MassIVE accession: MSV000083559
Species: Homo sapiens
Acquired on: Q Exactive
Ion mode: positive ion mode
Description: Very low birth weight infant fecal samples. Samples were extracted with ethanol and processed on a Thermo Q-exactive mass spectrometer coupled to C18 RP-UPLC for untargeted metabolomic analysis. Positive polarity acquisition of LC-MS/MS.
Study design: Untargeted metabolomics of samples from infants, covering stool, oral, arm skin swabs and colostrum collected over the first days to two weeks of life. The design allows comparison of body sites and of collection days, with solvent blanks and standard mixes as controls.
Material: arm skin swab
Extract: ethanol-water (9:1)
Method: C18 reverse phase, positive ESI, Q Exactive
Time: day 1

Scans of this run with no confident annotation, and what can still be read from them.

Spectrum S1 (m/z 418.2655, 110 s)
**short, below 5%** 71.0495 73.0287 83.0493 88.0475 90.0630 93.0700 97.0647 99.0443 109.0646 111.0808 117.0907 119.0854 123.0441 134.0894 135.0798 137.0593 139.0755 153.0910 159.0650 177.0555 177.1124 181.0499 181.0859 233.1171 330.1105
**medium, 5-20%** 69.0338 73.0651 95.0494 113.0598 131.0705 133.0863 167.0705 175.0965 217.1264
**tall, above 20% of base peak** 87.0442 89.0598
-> Ion C17H40NO10+, likely [M+NH4]+ of C17H36O10; structure open. A better scan would help confirm this.
Ranked candidates for C17H36O10 [M+NH4]+: COC(O)COCCOCCOCCOCCOCCOCCOCCO: 12% | not listed: 88%
Peaks: 69.0338 = C4H5O+ | 73.0651 = C4H9O+ | 87.0442 = C4H7O2+ | 89.0598 = C4H9O2+ | 95.0494 = C6H7O+ | 113.0598 = C6H9O2+ | 131.0705 = C6H11O3+ | 133.0863 = C6H13O3+ | 167.0705 = C9H11O3+ | 175.0965 = C8H15O4+

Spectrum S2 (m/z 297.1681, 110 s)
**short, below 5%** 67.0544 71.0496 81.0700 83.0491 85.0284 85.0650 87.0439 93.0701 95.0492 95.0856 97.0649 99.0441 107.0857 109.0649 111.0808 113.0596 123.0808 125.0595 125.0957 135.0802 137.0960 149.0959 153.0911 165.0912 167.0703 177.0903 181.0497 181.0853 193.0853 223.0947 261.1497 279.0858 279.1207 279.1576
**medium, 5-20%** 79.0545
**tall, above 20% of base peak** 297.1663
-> Best ion formula, uncertain: C14H26NaO5+.
Peaks: 67.0544 = C5H7+ | 71.0496 = C4H7O+ | 79.0545 = C6H7+ | 81.0700 = C6H9+ | 83.0491 = C5H7O+ | 85.0284 = C4H5O2+ | 85.0650 = C5H9O+ | 87.0439 = C4H7O2+ | 93.0701 = C7H9+ | 95.0492 = C6H7O+ | 95.0856 = C7H11+ | 97.0649 = C6H9O+ | 99.0441 = C5H7O2+ | 107.0857 = C8H11+ | 109.0649 = C7H9O+ | 111.0808 = C7H11O+ | 113.0596 = C6H9O2+ | 125.0595 = C7H9O2+ | 125.0957 = C8H13O+ | 135.0802 = C9H11O+ | 137.0960 = C9H13O+ | 149.0959 = C10H13O+ | 153.0911 = C9H13O2+ | 177.0903 = C11H13O2+ | 223.0947 = C10H16NaO4+ loss of C4H10O | 279.1576 = C14H24NaO4+ loss of H2O | 297.1663 = precursor

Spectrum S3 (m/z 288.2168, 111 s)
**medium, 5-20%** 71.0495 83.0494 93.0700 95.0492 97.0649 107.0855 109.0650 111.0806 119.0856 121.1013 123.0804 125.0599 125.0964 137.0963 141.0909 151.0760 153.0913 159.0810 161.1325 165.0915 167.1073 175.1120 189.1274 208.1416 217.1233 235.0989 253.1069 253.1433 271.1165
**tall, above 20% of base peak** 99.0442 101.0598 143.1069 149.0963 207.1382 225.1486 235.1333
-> Ion C15H30NO4+, likely [M+NH4]+ of C15H26O4; structure open.
Peaks: 71.0495 = C4H7O+ | 83.0494 = C5H7O+ | 93.0700 = C7H9+ | 95.0492 = C6H7O+ | 97.0649 = C6H9O+ | 99.0442 = C5H7O2+ | 101.0598 = C5H9O2+ | 107.0855 = C8H11+ | 109.0650 = C7H9O+ | 111.0806 = C7H11O+ | 119.0856 = C9H11+ | 121.1013 = C9H13+ | 125.0599 = C7H9O2+ | 125.0964 = C8H13O+ | 137.0963 = C9H13O+ | 141.0909 = C8H13O2+ | 143.1069 = C8H15O2+ | 149.0963 = C10H13O+ | 151.0760 = C9H11O2+ | 153.0913 = C9H13O2+ | 161.1325 = C12H17+ | 175.1120 = C12H15O+ | 189.1274 = C13H17O+ loss of C2H13NO3 | 207.1382 = C13H19O2+ loss of C2H11NO2 | 225.1486 = C13H21O3+ loss of C2H9NO

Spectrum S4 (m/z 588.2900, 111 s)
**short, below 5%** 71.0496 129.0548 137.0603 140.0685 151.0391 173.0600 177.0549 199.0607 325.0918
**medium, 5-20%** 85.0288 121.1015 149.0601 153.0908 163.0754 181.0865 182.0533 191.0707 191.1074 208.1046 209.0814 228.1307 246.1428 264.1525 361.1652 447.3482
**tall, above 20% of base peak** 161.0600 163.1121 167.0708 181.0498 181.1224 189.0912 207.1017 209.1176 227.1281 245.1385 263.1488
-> Best ion formula, uncertain: C24H46NO15+. A better scan would help confirm this.
Peaks: 71.0496 = C4H7O+ | 85.0288 = C4H5O2+ | 121.1015 = C9H13+ | 137.0603 = C8H9O2+ | 149.0601 = C9H9O2+ | 151.0391 = C8H7O3+ | 153.0908 = C9H13O2+ | 161.0600 = C10H9O2+ | 163.0754 = C10H11O2+ | 163.1121 = C11H15O+ | 167.0708 = C9H11O3+ | 173.0600 = C11H9O2+ | 181.0498 = C9H9O4+ | 181.0865 = C10H13O3+ | 181.1224 = C11H17O2+ | 189.0912 = C12H13O2+ | 191.0707 = C11H11O3+ | 191.1074 = C12H15O2+ | 199.0607 = C9H11O5+ | 207.1017 = C12H15O3+ | 209.0814 = C11H13O4+ | 209.1176 = C12H17O3+ | 227.1281 = C12H19O4+ | 245.1385 = C12H21O5+ | 263.1488 = C12H23O6+

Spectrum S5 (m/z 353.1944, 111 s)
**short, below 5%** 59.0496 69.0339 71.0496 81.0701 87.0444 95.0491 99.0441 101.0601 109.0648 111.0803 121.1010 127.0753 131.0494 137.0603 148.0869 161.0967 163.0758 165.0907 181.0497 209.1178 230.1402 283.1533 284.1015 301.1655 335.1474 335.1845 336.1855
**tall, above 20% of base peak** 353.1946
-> Best ion formula, uncertain: C17H30NaO6+. A better scan would help confirm this.
Peaks: 59.0496 = C3H7O+ | 69.0339 = C4H5O+ | 71.0496 = C4H7O+ | 81.0701 = C6H9+ | 87.0444 = C4H7O2+ | 95.0491 = C6H7O+ | 99.0441 = C5H7O2+ | 101.0601 = C5H9O2+ | 109.0648 = C7H9O+ | 111.0803 = C7H11O+ | 121.1010 = C9H13+ | 127.0753 = C7H11O2+ | 131.0494 = C9H7O+ | 137.0603 = C8H9O2+ | 161.0967 = C11H13O+ | 163.0758 = C10H11O2+ | 165.0907 = C10H13O2+ | 181.0497 = C9H9O4+ | 209.1178 = C12H17O3+ | 301.1655 = C15H25O6+ loss of C2H5Na | 335.1845 = C17H28NaO5+ loss of H2O | 353.1946 = precursor

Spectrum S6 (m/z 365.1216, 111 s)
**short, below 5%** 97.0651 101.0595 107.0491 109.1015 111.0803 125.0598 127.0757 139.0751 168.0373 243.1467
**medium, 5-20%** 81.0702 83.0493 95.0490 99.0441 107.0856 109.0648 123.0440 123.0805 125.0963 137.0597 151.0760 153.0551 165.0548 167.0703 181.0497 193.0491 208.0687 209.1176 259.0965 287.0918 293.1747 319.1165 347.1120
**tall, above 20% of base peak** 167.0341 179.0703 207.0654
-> Best ion formula, uncertain: C18H21O8+.
Peaks: 81.0702 = C6H9+ | 83.0493 = C5H7O+ | 95.0490 = C6H7O+ | 99.0441 = C5H7O2+ | 107.0856 = C8H11+ | 109.0648 = C7H9O+ | 123.0440 = C7H7O2+ | 125.0598 = C7H9O2+ | 125.0963 = C8H13O+ | 137.0597 = C8H9O2+ | 151.0760 = C9H11O2+ | 153.0551 = C8H9O3+ | 165.0548 = C9H9O3+ | 167.0341 = C8H7O4+ | 167.0703 = C9H11O3+ | 179.0703 = C10H11O3+ | 181.0497 = C9H9O4+ | 193.0491 = C10H9O4+ | 207.0654 = C11H11O4+ | 209.1176 = C12H17O3+ | 259.0965 = C15H15O4+ | 287.0918 = C16H15O5+ loss of C2H6O3 | 319.1165 = C17H19O6+ loss of CH2O2 | 347.1120 = C18H19O7+ loss of H2O

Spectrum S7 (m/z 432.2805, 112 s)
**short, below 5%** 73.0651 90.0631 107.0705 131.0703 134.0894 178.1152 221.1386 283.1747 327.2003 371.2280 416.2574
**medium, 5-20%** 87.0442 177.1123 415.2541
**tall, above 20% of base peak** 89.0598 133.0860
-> Likely Nonaethylene glycol, OCCOCCOCCOCCOCCOCCOCCOCCOCCO (C18H38O10, [M+NH4]+). Likely class: Organooxygen compounds.
Ranked candidates for C18H38O10 [M+NH4]+: Nonaethylene glycol, OCCOCCOCCOCCOCCOCCOCCOCCOCCO: 88% | not listed: 12%
Peaks: 87.0442 = C4H7O2+ | 89.0598 = C4H9O2+ (*CCOCCO) | 133.0860 = C6H13O3+ (*CCOCCOCCO) | 177.1123 = C8H17O4+ (*CCOCCOCCOCCO) | 415.2541 = C18H39O10+ loss of NH3

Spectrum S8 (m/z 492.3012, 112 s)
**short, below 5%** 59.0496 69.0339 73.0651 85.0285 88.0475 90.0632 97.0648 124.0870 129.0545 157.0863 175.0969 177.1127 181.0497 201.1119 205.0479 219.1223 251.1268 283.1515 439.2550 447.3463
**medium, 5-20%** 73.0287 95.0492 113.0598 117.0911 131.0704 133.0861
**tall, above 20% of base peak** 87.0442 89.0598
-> [M+NH4]+ of C20H42O12; a weak lead is OCCOCCOCCOCCOCCOOCCOCCOCCOCCOCCO or something close to it. Likely class: Organooxygen compounds.
Ranked candidates for C20H42O12 [M+NH4]+: OCCOCCOCCOCCOCCOOCCOCCOCCOCCOCCO: 20% | not listed: 80%
Peaks: 73.0287 = C3H5O2+ | 73.0651 = C4H9O+ | 87.0442 = C4H7O2+ | 89.0598 = C4H9O2+ | 95.0492 = C6H7O+ | 113.0598 = C6H9O2+ | 117.0911 = C6H13O2+ | 131.0704 = C6H11O3+ | 133.0861 = C6H13O3+ | 175.0969 = C8H15O4+

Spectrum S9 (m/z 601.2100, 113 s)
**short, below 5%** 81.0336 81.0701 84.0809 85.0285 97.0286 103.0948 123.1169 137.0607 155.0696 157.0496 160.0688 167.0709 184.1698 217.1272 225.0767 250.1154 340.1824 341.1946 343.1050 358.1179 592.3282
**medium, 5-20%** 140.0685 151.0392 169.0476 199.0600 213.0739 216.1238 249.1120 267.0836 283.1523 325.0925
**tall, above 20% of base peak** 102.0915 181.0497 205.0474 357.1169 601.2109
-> Best ion formula, uncertain: C26H42NaO10S2+. This ion alone may not settle the call.
Peaks: 151.0392 = C8H7O3+ | 169.0476 = C6H10NaO4+ | 181.0497 = C9H9O4+ | 205.0474 = C9H10NaO4+ | 249.1120 = C14H17O4+ | 601.2109 = precursor

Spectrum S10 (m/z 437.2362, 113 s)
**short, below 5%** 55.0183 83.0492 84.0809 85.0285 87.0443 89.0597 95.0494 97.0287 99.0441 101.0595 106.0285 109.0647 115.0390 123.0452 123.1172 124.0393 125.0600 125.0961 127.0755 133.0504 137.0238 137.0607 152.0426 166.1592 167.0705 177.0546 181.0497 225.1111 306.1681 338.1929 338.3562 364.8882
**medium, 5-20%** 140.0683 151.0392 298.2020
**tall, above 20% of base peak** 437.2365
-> Best ion formula, uncertain: C21H33N4O6+. A better scan would help confirm this.
Peaks: 55.0183 = C3H3O+ | 83.0492 = C5H7O+ | 84.0809 = C5H10N+ | 85.0285 = C4H5O2+ | 87.0443 = C4H7O2+ | 95.0494 = C6H7O+ | 97.0287 = C5H5O2+ | 99.0441 = C5H7O2+ | 101.0595 = C5H9O2+ | 106.0285 = C6H4NO+ | 109.0647 = C7H9O+ | 115.0390 = C5H7O3+ | 123.0452 = C7H7O2+ | 123.1172 = C9H15+ | 124.0393 = C6H6NO2+ | 125.0600 = C7H9O2+ | 125.0961 = C8H13O+ | 127.0755 = C7H11O2+ | 137.0238 = C7H5O3+ | 137.0607 = C8H9O2+ | 140.0683 = C5H8N4O+• | 151.0392 = C8H7O3+ | 166.1592 = C11H20N+ | 167.0705 = C9H11O3+ | 177.0546 = C10H9O3+ | 181.0497 = C9H9O4+ | 298.2020 = C16H28NO4+ | 306.1681 = C12H24N3O6+ | 437.2365 = precursor

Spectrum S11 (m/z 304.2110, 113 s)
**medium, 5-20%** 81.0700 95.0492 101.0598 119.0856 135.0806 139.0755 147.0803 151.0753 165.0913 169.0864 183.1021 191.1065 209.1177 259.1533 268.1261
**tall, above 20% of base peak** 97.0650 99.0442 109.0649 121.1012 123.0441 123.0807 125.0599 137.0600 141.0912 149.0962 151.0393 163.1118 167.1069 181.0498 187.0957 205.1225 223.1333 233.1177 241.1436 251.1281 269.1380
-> Best ion formula, uncertain: C15H30NO5+. This ion alone may not settle the call.
Peaks: 81.0700 = C6H9+ | 95.0492 = C6H7O+ | 97.0650 = C6H9O+ | 99.0442 = C5H7O2+ | 101.0598 = C5H9O2+ | 109.0649 = C7H9O+ | 119.0856 = C9H11+ | 121.1012 = C9H13+ | 123.0441 = C7H7O2+ | 125.0599 = C7H9O2+ | 135.0806 = C9H11O+ | 137.0600 = C8H9O2+ | 139.0755 = C8H11O2+ | 141.0912 = C8H13O2+ | 147.0803 = C10H11O+ | 149.0962 = C10H13O+ | 151.0393 = C8H7O3+ | 151.0753 = C9H11O2+ | 163.1118 = C11H15O+ | 165.0913 = C10H13O2+ | 167.1069 = C10H15O2+ | 187.0957 = C9H15O4+ | 191.1065 = C12H15O2+ | 205.1225 = C13H17O2+ loss of C2H13NO3 | 209.1177 = C12H17O3+ loss of C3H13NO2 | 223.1333 = C13H19O3+ loss of C2H11NO2 | 241.1436 = C13H21O4+ loss of C2H9NO | 259.1533 = C13H23O5+ loss of C2H7N

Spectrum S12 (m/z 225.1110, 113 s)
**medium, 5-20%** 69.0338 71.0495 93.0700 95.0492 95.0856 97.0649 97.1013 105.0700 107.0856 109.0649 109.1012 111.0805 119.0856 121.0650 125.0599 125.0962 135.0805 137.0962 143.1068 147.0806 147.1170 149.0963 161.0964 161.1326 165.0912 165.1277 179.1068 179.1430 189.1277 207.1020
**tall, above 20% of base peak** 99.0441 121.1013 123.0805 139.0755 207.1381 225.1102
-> Mass differences fit CH2O2 to 179.1068, C2H4O2 to 165.0912, C5H8O4 to 93.0700. Tentative formulas, best first: C12H17O4+ 0.81. If right, neutral C12H16O4, [M+H]+. If C12H17O4+: peaks explained: 207.1020 C12H15O3+, 179.1068 C11H15O2+, 165.0912 C10H13O2+, 161.0964 C11H13O+, 149.0963 C10H13O+, 147.1170 C11H15+, 147.0806 C10H11O+, 143.1068 C8H15O2+, 139.0755 C8H11O2+, 137.0962 C9H13O+, 135.0805 C9H11O+, 125.0962 C8H13O+, 125.0599 C7H9O2+, 121.1013 C9H13+, 121.0650 C8H9O+, 119.0856 C9H11+, 111.0805 C7H11O+, 109.1012 C8H13+, 109.0649 C7H9O+, 107.0856 C8H11+, 105.0700 C8H9+, 99.0441 C5H7O2+, 97.1013 C7H13+, 97.0649 C6H9O+, 95.0856 C7H11+, 95.0492 C6H7O+, 93.0700 C7H9+, 71.0495 C4H7O+, 69.0338 C4H5O+.

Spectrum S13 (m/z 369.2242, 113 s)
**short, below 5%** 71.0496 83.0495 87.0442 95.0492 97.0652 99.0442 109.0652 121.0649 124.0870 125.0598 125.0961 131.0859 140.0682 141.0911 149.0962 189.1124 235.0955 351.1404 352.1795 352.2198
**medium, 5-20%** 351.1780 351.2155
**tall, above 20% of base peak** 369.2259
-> Best ion formula, uncertain: C20H33O6+. A better scan would help confirm this.
Peaks: 71.0496 = C4H7O+ | 83.0495 = C5H7O+ | 87.0442 = C4H7O2+ | 95.0492 = C6H7O+ | 97.0652 = C6H9O+ | 99.0442 = C5H7O2+ | 109.0652 = C7H9O+ | 121.0649 = C8H9O+ | 125.0598 = C7H9O2+ | 125.0961 = C8H13O+ | 131.0859 = C10H11+ | 141.0911 = C8H13O2+ | 149.0962 = C10H13O+ | 189.1124 = C9H17O4+ | 351.2155 = C20H31O5+ loss of H2O | 369.2259 = precursor

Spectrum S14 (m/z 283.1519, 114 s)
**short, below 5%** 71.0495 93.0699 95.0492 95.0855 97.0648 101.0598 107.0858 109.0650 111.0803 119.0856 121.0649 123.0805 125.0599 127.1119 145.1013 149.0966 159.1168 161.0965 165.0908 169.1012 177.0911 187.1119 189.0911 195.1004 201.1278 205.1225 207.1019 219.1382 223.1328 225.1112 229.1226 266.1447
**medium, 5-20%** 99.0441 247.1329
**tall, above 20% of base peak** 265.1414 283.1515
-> Mass differences fit H2O to 265.1414. By mass alone: 159.1168 C12H15+, 145.1013 C11H13+, 119.0856 C9H11+, 107.0858 C8H11+, 93.0699 C7H9+. Tentative formulas, best first: C13H24NaO5+ 0.15.

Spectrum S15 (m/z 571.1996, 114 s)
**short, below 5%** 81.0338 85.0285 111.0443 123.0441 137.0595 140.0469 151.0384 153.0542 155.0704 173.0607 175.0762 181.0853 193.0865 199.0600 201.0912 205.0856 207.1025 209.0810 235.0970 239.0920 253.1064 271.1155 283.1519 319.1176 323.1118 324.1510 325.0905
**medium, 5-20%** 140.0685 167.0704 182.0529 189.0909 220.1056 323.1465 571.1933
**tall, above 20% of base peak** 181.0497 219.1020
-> Ion C26H35O14+, likely [M+H]+ of C26H34O14; structure open.
Peaks: 167.0704 = C9H11O3+ | 181.0497 = C9H9O4+ | 181.0853 = C10H13O3+ | 189.0909 = C12H13O2+ | 219.1020 = C13H15O3+
